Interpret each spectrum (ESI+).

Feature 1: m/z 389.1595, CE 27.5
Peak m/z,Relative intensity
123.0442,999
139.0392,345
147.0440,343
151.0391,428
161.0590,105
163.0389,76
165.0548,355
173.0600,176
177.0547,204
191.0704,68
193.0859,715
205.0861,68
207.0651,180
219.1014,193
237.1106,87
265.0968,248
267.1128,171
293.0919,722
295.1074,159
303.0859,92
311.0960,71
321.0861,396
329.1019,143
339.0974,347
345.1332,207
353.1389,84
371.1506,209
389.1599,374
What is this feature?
C21H25O7+; most likely C21H24O7 as [M+H]+. No structure assigned. (p = 0.71).
Fragment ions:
123.0442 C7H7O2+
139.0392 C7H7O3+
147.0440 C9H7O2+
151.0391 C8H7O3+
161.0590 C10H9O2+
163.0389 C9H7O3+
165.0548 C9H9O3+
173.0600 C11H9O2+
177.0547 C10H9O3+
191.0704 C11H11O3+
193.0859 C11H13O3+
205.0861 C12H13O3+
207.0651 C11H11O4+
219.1014 C13H15O3+
303.0859 C16H15O6+
329.1019 C18H17O6+
345.1332 C19H21O6+
353.1389 C21H21O5+
389.1599 C21H25O7+ (precursor)

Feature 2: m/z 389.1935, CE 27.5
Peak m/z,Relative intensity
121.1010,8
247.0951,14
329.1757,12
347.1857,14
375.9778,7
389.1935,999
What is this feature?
Best ion formula, uncertain: C20H30NaO6+. (p = 0.87).
Fragment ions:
121.1010 C9H13+
247.0951 C12H16NaO4+
329.1757 C20H25O4+
347.1857 C20H27O5+
389.1935 C20H30NaO6+ (precursor)

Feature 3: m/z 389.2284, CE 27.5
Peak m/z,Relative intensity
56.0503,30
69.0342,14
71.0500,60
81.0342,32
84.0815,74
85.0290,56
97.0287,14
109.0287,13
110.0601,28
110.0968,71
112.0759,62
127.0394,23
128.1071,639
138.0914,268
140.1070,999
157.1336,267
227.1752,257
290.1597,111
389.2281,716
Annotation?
Best ion formula, uncertain: C18H33N2O7+. (p = 0.64).
Fragment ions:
71.0500 C4H7O+
84.0815 C5H10N+
85.0290 C4H5O2+
110.0968 C7H12N+
112.0759 C6H10NO+
128.1071 C7H14NO+
138.0914 C8H12NO+
140.1070 C8H14NO+
157.1336 C8H17N2O+
227.1752 C12H23N2O2+
290.1597 C13H24NO6+
389.2281 C18H33N2O7+ (precursor)

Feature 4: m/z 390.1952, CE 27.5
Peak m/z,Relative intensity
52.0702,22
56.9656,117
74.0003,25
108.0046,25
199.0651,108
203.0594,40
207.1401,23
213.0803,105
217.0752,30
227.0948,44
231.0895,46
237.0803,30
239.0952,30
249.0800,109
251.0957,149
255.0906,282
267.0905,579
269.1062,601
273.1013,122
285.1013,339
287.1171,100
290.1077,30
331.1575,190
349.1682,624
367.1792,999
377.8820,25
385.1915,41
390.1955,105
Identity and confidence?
Likely metal adduct ion. (p = 0.69).

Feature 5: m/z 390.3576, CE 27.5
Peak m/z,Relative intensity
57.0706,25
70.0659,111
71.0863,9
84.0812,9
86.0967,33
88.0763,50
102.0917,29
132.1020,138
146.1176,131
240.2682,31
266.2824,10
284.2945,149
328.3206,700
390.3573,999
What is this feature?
[M+H]+ of C22H47NO4; probably CCCCCCCCCCCCCCN(CCOCCO)CCOCCO or a near isomer. Likely class: Organonitrogen compounds. (p = 0.75).
Fragment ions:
70.0659 C4H8N+
86.0967 C5H12N+
88.0763 C4H10NO+
102.0917 C5H12NO+
132.1020 C6H14NO2+
146.1176 C7H16NO2+
240.2682 C16H34N+
284.2945 C18H38NO+
328.3206 C20H42NO2+
390.3573 C22H48NO4+ (precursor)
Chance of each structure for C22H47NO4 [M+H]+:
0.75 CCCCCCCCCCCCCCN(CCOCCO)CCOCCO
0.25 something else

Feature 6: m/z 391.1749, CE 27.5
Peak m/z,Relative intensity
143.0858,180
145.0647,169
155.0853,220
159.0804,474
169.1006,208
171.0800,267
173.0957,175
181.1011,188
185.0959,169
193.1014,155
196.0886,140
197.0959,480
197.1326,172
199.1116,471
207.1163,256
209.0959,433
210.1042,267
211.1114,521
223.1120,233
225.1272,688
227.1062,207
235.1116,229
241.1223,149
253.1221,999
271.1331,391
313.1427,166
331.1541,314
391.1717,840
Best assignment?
Neutral losses: C2H4O2 to 331.1541, C6H12O6 to 211.1114. Tentative formulas, best first: C21H27O7+ 0.78. The first would be C21H26O7 as [M+H]+. Assuming C21H27O7+: assigned ions: 331.1541 C19H23O5+, 271.1331 C17H19O3+, 253.1221 C17H17O2+, 241.1223 C16H17O2+, 227.1062 C15H15O2+, 225.1272 C16H17O+, 223.1120 C16H15O+, 211.1114 C15H15O+, 209.0959 C15H13O+, 207.1163 C16H15+, 199.1116 C14H15O+, 197.1326 C15H17+, 197.0959 C14H13O+, 193.1014 C15H13+, 185.0959 C13H13O+, 181.1011 C14H13+, 173.0957 C12H13O+, 171.0800 C12H11O+, 169.1006 C13H13+, 159.0804 C11H11O+, 155.0853 C12H11+, 145.0647 C10H9O+, 143.0858 C11H11+. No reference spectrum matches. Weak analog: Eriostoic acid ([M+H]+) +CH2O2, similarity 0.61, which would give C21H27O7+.

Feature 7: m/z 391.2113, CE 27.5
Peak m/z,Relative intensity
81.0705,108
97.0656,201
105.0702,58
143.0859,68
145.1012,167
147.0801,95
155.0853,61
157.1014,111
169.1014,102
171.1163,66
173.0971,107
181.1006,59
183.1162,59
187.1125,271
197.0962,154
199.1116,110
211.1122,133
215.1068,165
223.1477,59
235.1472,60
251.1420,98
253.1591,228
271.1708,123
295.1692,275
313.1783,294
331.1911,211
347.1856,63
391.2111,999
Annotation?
The ion is C22H31O6+. (p = 0.99).
Fragment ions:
81.0705 C6H9+
97.0656 C6H9O+
105.0702 C8H9+
143.0859 C11H11+
145.1012 C11H13+
147.0801 C10H11O+
155.0853 C12H11+
157.1014 C12H13+
169.1014 C13H13+
171.1163 C13H15+
173.0971 C12H13O+
181.1006 C14H13+
183.1162 C14H15+
187.1125 C13H15O+
197.0962 C14H13O+
199.1116 C14H15O+
211.1122 C15H15O+
215.1068 C14H15O2+
223.1477 C17H19+
253.1591 C18H21O+
295.1692 C20H23O2+
331.1911 C20H27O4+
347.1856 C20H27O5+
391.2111 C22H31O6+ (precursor)

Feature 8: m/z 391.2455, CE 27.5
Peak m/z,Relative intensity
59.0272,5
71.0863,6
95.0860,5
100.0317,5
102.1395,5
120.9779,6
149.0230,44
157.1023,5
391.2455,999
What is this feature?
C21H36NaO5+; most likely C21H36O5 as [M+Na]+. No structure assigned. (p = 0.73).
Fragment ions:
71.0863 C5H11+
95.0860 C7H11+
149.0230 C8H5O3+
157.1023 C12H13+
391.2455 C21H36NaO5+ (precursor)
Chance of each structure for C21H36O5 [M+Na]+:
0.12 CCCCCCCc1ccc(OCCOCCOCCOCCO)cc1 (in silico)
0.88 something else

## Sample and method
Source given for the study: Taxus wallichiana var. chinensis
MS platform: Q Exactive
Title: Reference metabolome of Taxus wallichiana var. chinensis, several tissues, redundant spectra removed
